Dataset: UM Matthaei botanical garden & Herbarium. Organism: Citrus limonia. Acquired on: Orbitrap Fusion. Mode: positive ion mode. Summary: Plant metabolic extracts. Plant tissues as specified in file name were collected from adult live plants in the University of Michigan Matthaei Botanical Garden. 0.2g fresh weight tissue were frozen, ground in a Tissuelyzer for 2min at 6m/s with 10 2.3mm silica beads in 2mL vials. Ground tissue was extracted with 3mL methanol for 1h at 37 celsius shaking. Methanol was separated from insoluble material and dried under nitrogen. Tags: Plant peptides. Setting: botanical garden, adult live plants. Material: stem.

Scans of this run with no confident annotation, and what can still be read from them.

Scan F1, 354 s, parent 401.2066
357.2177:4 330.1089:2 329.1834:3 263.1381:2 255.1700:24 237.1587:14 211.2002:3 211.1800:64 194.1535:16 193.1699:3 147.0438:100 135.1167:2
Ion formula probably C22H29N2O5+. Confidence 0.77.
Annotated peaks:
- 147.0438 = C9H7O2+
- 194.1535 = C12H20NO+
- 211.1800 = C12H23N2O+
- 255.1700 = C13H23N2O3+

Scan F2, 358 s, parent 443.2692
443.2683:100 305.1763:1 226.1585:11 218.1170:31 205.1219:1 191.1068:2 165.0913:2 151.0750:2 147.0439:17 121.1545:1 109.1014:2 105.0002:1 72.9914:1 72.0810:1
Ion formula probably C29H35N2O2+. Confidence 0.61.
Annotated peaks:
- 109.1014 = C8H13+
- 147.0439 = C9H7O2+
- 151.0750 = C9H11O2+
- 165.0913 = C10H13O2+
- 191.1068 = C12H15O2+
- 205.1219 = C13H17O2+
- 218.1170 = C13H16NO2+
- 226.1585 = C16H20N+
- 443.2683 = precursor

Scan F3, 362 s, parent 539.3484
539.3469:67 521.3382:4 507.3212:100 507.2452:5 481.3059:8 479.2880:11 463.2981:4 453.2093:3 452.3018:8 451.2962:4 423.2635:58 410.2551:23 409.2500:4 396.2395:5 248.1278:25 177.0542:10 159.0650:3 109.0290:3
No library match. Candidate ion formulas, none certain: C32H47N2O5+, score 0.51. If C32H47N2O5+: peaks explained: 521.3382 C32H45N2O4+, 507.3212 C31H43N2O4+, 481.3059 C29H41N2O4+, 423.2635 C26H35N2O3+, 248.1278 C14H18NO3+, 177.0542 C10H9O3+.
